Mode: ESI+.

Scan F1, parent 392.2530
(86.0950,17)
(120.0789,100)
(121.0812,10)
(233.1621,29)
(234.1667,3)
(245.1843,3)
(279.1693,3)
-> [M+H]+ of C21H33N3O4; a weak lead is Phe-Leu-Ile, CCC(C)C(NC(=O)C(CC(C)C)NC(=O)C(N)Cc1ccccc1)C(=O)O or something close to it. Likely class: Polypeptides. Confidence 0.53. It comes off at 224 s.
Annotated peaks: 86.0950 C5H12N+ | 233.1621 C14H21N2O+ (C7H13NO3 lost)

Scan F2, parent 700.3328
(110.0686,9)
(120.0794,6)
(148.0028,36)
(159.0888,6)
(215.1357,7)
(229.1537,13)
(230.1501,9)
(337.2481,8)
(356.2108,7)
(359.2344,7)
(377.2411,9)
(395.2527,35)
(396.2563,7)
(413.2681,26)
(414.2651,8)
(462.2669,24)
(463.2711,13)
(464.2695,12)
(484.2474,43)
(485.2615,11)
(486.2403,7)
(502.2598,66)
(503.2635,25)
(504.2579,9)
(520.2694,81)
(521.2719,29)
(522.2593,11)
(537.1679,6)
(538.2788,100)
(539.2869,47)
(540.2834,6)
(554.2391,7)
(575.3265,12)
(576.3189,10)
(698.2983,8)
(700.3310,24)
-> [M+Na]+ of C32H55NO12S; a weak lead is CC(CCC(=O)NCCS(=O)(=O)O)C1CCC2C3C(O)CC4CC(OC5OC(CO)C(O)C(O)C5O)CCC4(C)C3CC(O)C12C or something close to it. Confidence 0.52. It comes off at 250 s.
Annotated peaks: 148.0028 C2H7NNaO3S+ | 229.1537 C14H22NaO+ | 462.2669 C22H40NO9+ | 700.3310 C32H55NNaO12S+ (precursor)

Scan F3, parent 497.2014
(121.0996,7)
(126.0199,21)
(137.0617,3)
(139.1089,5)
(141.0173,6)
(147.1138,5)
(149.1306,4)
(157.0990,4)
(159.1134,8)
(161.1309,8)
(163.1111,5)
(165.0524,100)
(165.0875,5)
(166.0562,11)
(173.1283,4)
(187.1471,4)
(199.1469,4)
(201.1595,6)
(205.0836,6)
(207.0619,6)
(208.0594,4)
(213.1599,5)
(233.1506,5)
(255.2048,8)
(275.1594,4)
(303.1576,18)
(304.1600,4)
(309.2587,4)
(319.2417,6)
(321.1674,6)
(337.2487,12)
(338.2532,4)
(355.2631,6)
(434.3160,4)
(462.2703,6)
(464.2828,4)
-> Tentative composition C24H33O11+. Confidence 0.52. It comes off at 253 s.
Annotated peaks: 121.0996 C9H13+ | 139.1089 C9H15O+ | 141.0173 C6H5O4+ | 149.1306 C11H17+ | 157.0990 C12H13+ | 161.1309 C12H17+ | 163.1111 C11H15O+ | 165.0524 C9H9O3+ | 187.1471 C14H19+ | 199.1469 C15H19+ | 205.0836 C12H13O3+ | 207.0619 C11H11O4+ | 213.1599 C16H21+ | 233.1506 C15H21O2+ | 275.1594 C17H23O3+ | 303.1576 C18H23O4+ (C6H10O7 lost) | 321.1674 C18H25O5+ (C6H8O6 lost)

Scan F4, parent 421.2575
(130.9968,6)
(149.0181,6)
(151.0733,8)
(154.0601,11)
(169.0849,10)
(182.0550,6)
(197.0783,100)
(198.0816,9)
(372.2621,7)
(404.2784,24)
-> Tentative composition C24H37O6+. Confidence 0.86. It comes off at 318 s.
Annotated peaks: 130.9968 C4H3O5+ | 151.0733 C9H11O2+ | 169.0849 C9H13O3+ | 197.0783 C10H13O4+

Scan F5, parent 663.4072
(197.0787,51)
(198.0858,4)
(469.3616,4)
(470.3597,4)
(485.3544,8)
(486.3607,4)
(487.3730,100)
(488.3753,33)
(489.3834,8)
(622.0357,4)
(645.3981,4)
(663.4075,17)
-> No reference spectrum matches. Tentative formulas, best first: C29H65N2O10P2+ 0.11. Mass differences fit C6H8O6 to 487.3730. It comes off at 365 s.

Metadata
Organism or sample type: Mus musculus
MS platform: impact
Method: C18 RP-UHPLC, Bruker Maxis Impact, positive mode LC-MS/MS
Keywords: GNPS, Metabolomics, mus musculus
Accession: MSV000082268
